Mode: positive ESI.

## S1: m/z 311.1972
1. [311.1970, 100] C16H27N2O4+ (precursor)
2. [293.2121, 17]
3. [275.2006, 15]
4. [266.1725, 10]
5. [265.1911, 44] C15H25N2O2+
6. [220.1696, 21] C14H22NO+
7. [180.1019, 18] C10H14NO2+
8. [152.1070, 13] C9H14NO+
9. [86.0964, 41] C5H12N+
10. [81.0700, 13] C6H9+
Result: Tentative composition C16H27N2O4+. A better scan would help confirm this. (p = 0.79). It comes off at 4.4 min.

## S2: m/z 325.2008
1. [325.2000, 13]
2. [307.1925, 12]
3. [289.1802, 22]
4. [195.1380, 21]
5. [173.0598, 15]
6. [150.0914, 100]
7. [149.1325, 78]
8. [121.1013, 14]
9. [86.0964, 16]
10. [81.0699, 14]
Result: Precursor loses 2 H2O to 289.1802. Low-mass fragments fit 150.0914 C9H12NO+, 149.1325 C11H17+, 86.0964 C5H12N+, 81.0699 C6H9+. No confident formula. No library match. It comes off at 4.4 min.

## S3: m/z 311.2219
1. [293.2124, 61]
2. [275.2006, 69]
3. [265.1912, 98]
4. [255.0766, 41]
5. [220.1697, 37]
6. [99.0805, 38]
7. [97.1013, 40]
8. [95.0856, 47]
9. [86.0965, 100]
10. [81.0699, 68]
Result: Precursor loses H2O to 293.2124, 2 H2O to 275.2006. Low-mass fragments fit 99.0805 C6H11O+, 97.1013 C7H13+, 95.0856 C7H11+, 86.0965 C5H12N+, 81.0699 C6H9+. No confident formula. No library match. It comes off at 4.4 min.

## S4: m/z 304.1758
1. [287.1649, 6]
2. [244.0966, 20]
3. [113.0597, 100] C6H9O2+ (piece *CCOC(=O)C(=C)C)
Result: Likely C=C(C)C(=O)OCCOCCOCCOC(=O)C(=C)C (C14H22O6, [M+NH4]+). A better scan would help confirm this. (p = 0.72). It comes off at 4.4 min.
Possible structures for C14H22O6 [M+NH4]+ (probability): 0.72 C=C(C)C(=O)OCCOCCOCCOC(=O)C(=C)C | 0.28 none of these

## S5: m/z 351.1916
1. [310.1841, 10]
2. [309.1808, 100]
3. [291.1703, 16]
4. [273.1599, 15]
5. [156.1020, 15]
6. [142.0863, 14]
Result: Precursor loses C2H2O to 309.1808, C2H4O2 to 291.1703. Tentative formulas, best first: C18H27N2O5+, score 0.84. If right, neutral C18H26N2O5, [M+H]+. Assuming C18H27N2O5+: fragments: 309.1808 C16H25N2O4+, 291.1703 C16H23N2O3+, 273.1599 C16H21N2O2+, 156.1020 C8H14NO2+, 142.0863 C7H12NO2+. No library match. It comes off at 4.4 min.

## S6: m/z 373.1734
1. [373.1729, 99] C18H26N2NaO5+ (precursor)
2. [332.1660, 10]
3. [331.1627, 100] C16H24N2NaO4+
4. [313.1522, 8] C16H22N2NaO3+
5. [178.0839, 28] C8H13NNaO2+
6. [164.0682, 25] C7H11NNaO2+
Result: Tentative composition C18H26N2NaO5+. (p = 0.58). It comes off at 4.4 min.
Possible structures for C18H26N2O5 [M+Na]+ (probability): 0.06 COC(=O)C(Cc1ccc(O)cc1)NC(=O)C(CC(C)C)NC(C)=O | 0.05 COc1ccc(N(CCC(=O)NCC2CCCO2)C(C)=O)c(OC)c1 | 0.04 COc1ccc(N(CCNC(=O)C2CCOCC2)C(C)=O)c(OC)c1 | 0.85 none of these

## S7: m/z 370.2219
1. [370.2245, 100] C19H32NO6+ (precursor)
2. [252.1229, 21] C13H18NO4+
3. [240.1233, 13] C12H18NO4+
4. [224.1280, 25] C12H18NO3+
5. [198.1125, 51] C10H16NO3+
6. [168.0654, 12] C8H10NO3+
7. [153.0910, 14] C9H13O2+
8. [95.0855, 16] C7H11+
9. [93.0699, 12] C7H9+
10. [81.0699, 13] C6H9+
Result: Tentative composition C19H32NO6+. (p = 0.57). It comes off at 4.5 min.

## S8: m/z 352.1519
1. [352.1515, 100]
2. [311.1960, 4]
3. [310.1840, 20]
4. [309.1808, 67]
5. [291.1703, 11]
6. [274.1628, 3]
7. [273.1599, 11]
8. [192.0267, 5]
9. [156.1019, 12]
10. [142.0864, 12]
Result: Tentative composition C19H23NNaO4+. It comes off at 4.5 min.

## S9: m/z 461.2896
1. [461.2902, 92] C27H41O6+ (precursor)
2. [443.2789, 39] C27H39O5+
3. [426.2717, 19]
4. [425.2683, 100] C27H37O4+
5. [407.2578, 54] C27H35O3+
6. [389.2473, 16] C27H33O2+
7. [337.2158, 16]
8. [311.2003, 15] C21H27O2+
9. [113.0596, 15] C6H9O2+
10. [85.0636, 19]
Result: C27H41O6+; most likely C27H40O6 as [M+H]+. No structure assigned. (p = 0.79). It comes off at 4.5 min.

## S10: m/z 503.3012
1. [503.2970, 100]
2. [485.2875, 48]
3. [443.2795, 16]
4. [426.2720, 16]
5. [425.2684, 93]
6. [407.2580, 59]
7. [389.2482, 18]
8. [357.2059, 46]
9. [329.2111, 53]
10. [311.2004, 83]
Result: Precursor loses C2H4O2 to 443.2795. Tentative formulas, best first: C29H43O7+, score 0.76; C30H39N4O3+, score 0.22. Assuming C29H43O7+: fragments: 443.2795 C27H39O5+, 425.2684 C27H37O4+, 407.2580 C27H35O3+, 389.2482 C27H33O2+, 357.2059 C22H29O4+, 329.2111 C21H29O3+, 311.2004 C21H27O2+. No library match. It comes off at 4.5 min.

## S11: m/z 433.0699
1. [433.0697, 69] C19H17N2O8S+ (precursor)
2. [415.0592, 100] C19H15N2O7S+
3. [378.0506, 35] C16H14N2O7S+•
4. [376.0486, 70] C17H14NO7S+
5. [369.0537, 39] C18H13N2O5S+
6. [358.0379, 81] C17H12NO6S+
7. [314.0481, 53] C16H12NO4S+
8. [312.0324, 23] C16H10NO4S+
9. [120.0655, 44]
10. [102.0550, 31] C4H8NO2+
Result: C19H17N2O8S+; most likely C19H16N2O8S as [M+H]+. No structure assigned. (p = 0.79). It comes off at 4.5 min.

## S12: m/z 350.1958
1. [350.1974, 84] C19H28NO5+ (precursor)
2. [332.1858, 30] C19H26NO4+
3. [309.1808, 100]
4. [304.1906, 28] C18H26NO3+
5. [188.0554, 51] C7H10NO5+
6. [163.1481, 54] C12H19+
7. [161.1325, 25] C12H17+
8. [152.0342, 27] C7H6NO3+
9. [126.0550, 19] C6H8NO2+
10. [105.0699, 19] C8H9+
Result: C19H28NO5+; most likely C19H27NO5 as [M+H]+. No structure assigned. (p = 0.95). It comes off at 4.5 min.

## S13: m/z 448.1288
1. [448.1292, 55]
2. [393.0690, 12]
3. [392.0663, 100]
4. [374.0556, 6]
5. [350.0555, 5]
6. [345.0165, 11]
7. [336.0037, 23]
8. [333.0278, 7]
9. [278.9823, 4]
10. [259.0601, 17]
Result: Precursor loses C4H8 to 392.0663. Tentative formulas, best first: C18H28NO8P2+, score 0.44. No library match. It comes off at 4.5 min.

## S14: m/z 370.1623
1. [370.1621, 100] C19H25NNaO5+ (precursor)
2. [277.2162, 11]
3. [226.0323, 28]
4. [208.0218, 7] C7H7NNaO5+
5. [168.1021, 6] C9H14NO2+
6. [161.1325, 6] C12H17+
7. [95.0855, 10] C7H11+
8. [93.0700, 7] C7H9+
9. [81.0699, 9] C6H9+
10. [69.0700, 7] C5H9+
Result: Tentative composition C19H25NNaO5+. This ion alone may not settle the call. (p = 0.53). It comes off at 4.5 min.

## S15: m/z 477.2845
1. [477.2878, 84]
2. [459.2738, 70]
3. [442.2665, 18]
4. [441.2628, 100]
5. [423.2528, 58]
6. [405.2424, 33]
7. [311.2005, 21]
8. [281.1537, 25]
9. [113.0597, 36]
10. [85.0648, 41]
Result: Precursor loses H2O to 459.2738, 2 H2O to 441.2628, 3 H2O to 423.2528. Low-mass fragments fit 113.0597 C6H9O2+, 85.0648 C5H9O+. No confident formula. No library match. It comes off at 4.5 min.

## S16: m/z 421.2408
1. [329.1932, 6] C13H25N6O4+
2. [301.1616, 6] C11H21N6O4+
3. [283.1514, 46]
4. [253.1408, 7]
5. [208.1026, 5]
6. [207.0990, 89] C8H11N6O+
7. [179.1431, 18] C12H19O+
8. [177.0884, 100] C7H9N6+
Result: Likely COCOCN(COC)c1nc(N(COC)COC)nc(N(COC)COC)n1 (C16H32N6O7, [M+H]+). (p = 0.75). It comes off at 4.5 min.
Possible structures for C16H32N6O7 [M+H]+ (probability): 0.75 COCOCN(COC)c1nc(N(COC)COC)nc(N(COC)COC)n1 | 0.25 none of these

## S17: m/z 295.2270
1. [277.2165, 100] C18H29O2+
2. [151.1118, 45] C10H15O+
3. [125.0962, 45] C8H13O+
4. [99.0805, 64] C6H11O+
5. [97.1013, 39] C7H13+
6. [95.0856, 39] C7H11+
7. [93.0700, 39] C7H9+
8. [81.0700, 44] C6H9+
9. [71.0857, 61] C5H11+
10. [67.0544, 44] C5H7+
Result: Tentatively the lipid FA 18:3;O (C18H30O3, [M+H]+). (p = 0.54). It comes off at 4.5 min.

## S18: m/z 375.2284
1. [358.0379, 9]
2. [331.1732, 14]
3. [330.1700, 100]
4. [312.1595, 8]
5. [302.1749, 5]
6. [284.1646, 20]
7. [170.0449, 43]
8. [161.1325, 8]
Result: Precursor loses C2H7N to 330.1700, C3H9NO2 to 284.1646. Low-mass fragments fit 170.0449 C7H8NO4+, 161.1325 C12H17+. Tentative formulas, best first: C21H31N2O4+, score 0.16. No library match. It comes off at 4.6 min.

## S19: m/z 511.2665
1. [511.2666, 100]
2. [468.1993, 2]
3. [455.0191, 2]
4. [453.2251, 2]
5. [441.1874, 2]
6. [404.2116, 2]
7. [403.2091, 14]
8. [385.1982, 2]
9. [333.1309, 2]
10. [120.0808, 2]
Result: Low-mass fragments fit 120.0808 C8H10N+. No confident formula. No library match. It comes off at 4.6 min.

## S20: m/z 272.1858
1. [272.1865, 16] C14H26NO4+ (precursor)
2. [254.1752, 74] C14H24NO3+
3. [236.1646, 100] C14H22NO2+
4. [208.1695, 11] C13H22NO+
5. [193.1225, 31] C12H17O2+
6. [157.0971, 11]
7. [151.1116, 12] C10H15O+
8. [147.1169, 17] C11H15+
9. [133.1013, 20] C10H13+
10. [62.0603, 47] C2H8NO+
Result: Tentatively the lipid NAE 12:2;O2 (C14H25NO4, [M+H]+). (p = 0.52). It comes off at 4.6 min.

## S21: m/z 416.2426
1. [416.2423, 35] C24H34NO5+ (precursor)
2. [312.1705, 45]
3. [229.1950, 38] C17H25+
4. [188.0554, 100] C7H10NO5+
5. [173.1325, 33] C13H17+
6. [171.1492, 22]
7. [152.0342, 57] C7H6NO3+
8. [102.0550, 22] C4H8NO2+
9. [84.0444, 26] C4H6NO+
10. [58.0654, 94] C3H8N+
Result: Tentative composition C24H34NO5+. A better scan would help confirm this. (p = 0.71). It comes off at 4.6 min.

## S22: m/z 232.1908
1. [100.0757, 32] C5H10NO+
2. [97.0648, 31] C6H9O+
3. [95.0856, 42] C7H11+
4. [93.0700, 32] C7H9+
5. [83.0856, 100] C6H11+
6. [81.0699, 43] C6H9+
7. [72.0445, 46] C3H6NO+
8. [69.0700, 99] C5H9+
9. [57.0702, 30] C4H9+
10. [55.0546, 35] C4H7+
Result: C12H26NO3+; most likely C12H25NO3 as [M+H]+. No structure assigned. (p = 0.80). It comes off at 4.6 min.

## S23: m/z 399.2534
1. [380.2529, 68]
2. [245.1516, 64]
3. [243.1380, 85] C16H19O2+
4. [188.0556, 100]
5. [147.1170, 59] C11H15+
6. [121.1013, 58]
7. [109.1012, 83] C8H13+
8. [107.0857, 58] C8H11+
9. [95.0856, 69] C7H11+
10. [81.0700, 54] C6H9+
Result: Ion formula C25H35O4+; adduct and structure open. (p = 1.00). It comes off at 4.6 min.

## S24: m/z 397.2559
1. [397.2565, 100] C20H38NaO6+ (precursor)
2. [380.2542, 3]
3. [379.2460, 23] C20H36NaO5+
4. [259.0601, 3]
5. [229.1951, 3] C17H25+
6. [188.0555, 4]
7. [173.1324, 2] C13H17+
8. [170.0450, 2]
9. [152.0343, 2]
10. [102.0563, 2]
Result: Tentative composition C20H38NaO6+. (p = 0.73). It comes off at 4.6 min.

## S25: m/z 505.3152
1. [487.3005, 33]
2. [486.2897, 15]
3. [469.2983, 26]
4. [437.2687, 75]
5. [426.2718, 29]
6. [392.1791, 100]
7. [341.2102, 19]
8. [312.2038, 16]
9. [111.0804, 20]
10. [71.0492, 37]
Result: Low-mass fragments fit 111.0804 C7H11O+, 71.0492 C4H7O+. No confident formula. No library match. It comes off at 4.6 min.

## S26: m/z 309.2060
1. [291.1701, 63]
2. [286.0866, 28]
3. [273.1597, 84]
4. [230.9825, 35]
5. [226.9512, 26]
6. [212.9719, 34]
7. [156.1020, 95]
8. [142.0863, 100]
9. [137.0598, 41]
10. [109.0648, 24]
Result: Tentative composition C18H29O4+. Some main peaks are unassigned, so the spectrum may be mixed. It comes off at 4.6 min.

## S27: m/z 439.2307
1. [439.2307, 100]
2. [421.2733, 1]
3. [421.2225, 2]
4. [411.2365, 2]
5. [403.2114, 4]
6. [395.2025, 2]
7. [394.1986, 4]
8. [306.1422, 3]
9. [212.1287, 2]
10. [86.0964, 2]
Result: Precursor loses CO to 411.2365. Low-mass fragments fit 86.0964 C5H12N+. No confident formula. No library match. It comes off at 4.6 min.

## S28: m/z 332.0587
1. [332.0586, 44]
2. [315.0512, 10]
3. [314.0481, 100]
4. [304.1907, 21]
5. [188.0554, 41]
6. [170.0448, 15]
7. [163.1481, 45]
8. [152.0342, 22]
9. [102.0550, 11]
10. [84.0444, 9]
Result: Precursor loses H2O to 314.0481. Low-mass fragments fit 170.0448 C7H8NO4+, 102.0550 C4H8NO2+, 84.0444 C4H6NO+. No confident formula. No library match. It comes off at 4.6 min.

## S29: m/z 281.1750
1. [281.1755, 72] C16H25O4+ (precursor)
2. [263.1643, 100] C16H23O3+
3. [258.0918, 54]
4. [245.1537, 48] C16H21O2+
5. [240.9669, 16]
6. [235.1690, 42] C15H23O2+
7. [226.9512, 24]
8. [217.1588, 27] C15H21O+
9. [165.0910, 16] C10H13O2+
10. [99.0793, 15]
Result: C16H25O4+; most likely C16H24O4 as [M+H]+. No structure assigned. (p = 0.73). It comes off at 4.6 min.
Possible structures (probability): 0.47 CC1CCCC=CC2CC(O)CC2C(O)C=CC(=O)O1 as [M+H]+ | 0.06 13,14-dihydro-15-keto-tetranor Prostaglandin D2, CCCCCC(=O)CCC1C(=O)CC(O)C1CCC(=O)O as [M+H-H2O]+ | 0.03 CCCCCC(O)C=CC1=C(CCC(=O)O)C(=O)CC1 as [M+H]+ | 0.44 none of these

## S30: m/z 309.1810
1. [309.1804, 100] C16H25N2O4+ (precursor)
2. [291.1693, 26]
3. [286.0865, 13]
4. [273.1597, 33] C16H21N2O2+
5. [230.9824, 18]
6. [226.9511, 14]
7. [212.9719, 17]
8. [203.1065, 18] C13H15O2+
9. [156.1019, 35] C8H14NO2+
10. [142.0863, 37] C7H12NO2+
Result: Tentative composition C16H25N2O4+. (p = 0.59). It comes off at 4.6 min.

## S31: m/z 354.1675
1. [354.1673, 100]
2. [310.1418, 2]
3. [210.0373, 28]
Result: Tentative composition C19H25NNaO4+. This ion alone may not settle the call. It comes off at 4.6 min.

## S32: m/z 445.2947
1. [445.2947, 58] C27H41O5+ (precursor)
2. [427.2839, 58] C27H39O4+
3. [426.2719, 13]
4. [410.2770, 17]
5. [409.2734, 100] C27H37O3+
6. [404.2044, 13]
7. [391.2630, 18] C27H35O2+
8. [390.0713, 45]
9. [334.0085, 10]
10. [313.2162, 19] C21H29O2+
Result: C27H41O5+; most likely C27H40O5 as [M+H]+. No structure assigned. (p = 0.80). It comes off at 4.6 min.

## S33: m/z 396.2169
1. [396.2155, 64] C24H30NO4+ (precursor)
2. [368.2219, 57] C23H30NO3+
3. [355.1707, 55]
4. [354.1676, 100]
5. [346.2014, 26] C20H28NO4+
6. [227.1794, 36] C17H23+
7. [225.1638, 64] C17H21+
8. [188.0554, 28]
9. [173.1325, 32] C13H17+
10. [169.1010, 25] C13H13+
Result: Tentative composition C24H30NO4+. (p = 0.81). It comes off at 4.7 min.

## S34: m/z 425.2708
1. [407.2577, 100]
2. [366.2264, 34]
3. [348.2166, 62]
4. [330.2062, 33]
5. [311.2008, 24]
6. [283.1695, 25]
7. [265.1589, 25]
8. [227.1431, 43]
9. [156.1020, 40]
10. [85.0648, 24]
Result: Low-mass fragments fit 156.1020 C8H14NO2+, 85.0648 C5H9O+. No confident formula. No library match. It comes off at 4.7 min.

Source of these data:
Organism: Alternaria
Mass spectrometer: Q Exactive
Time: 3 weeks
Method: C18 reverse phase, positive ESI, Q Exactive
Extract: ethyl acetate
Material: fungal culture extract
Project: Chemical and Genetic Fungal Diversity
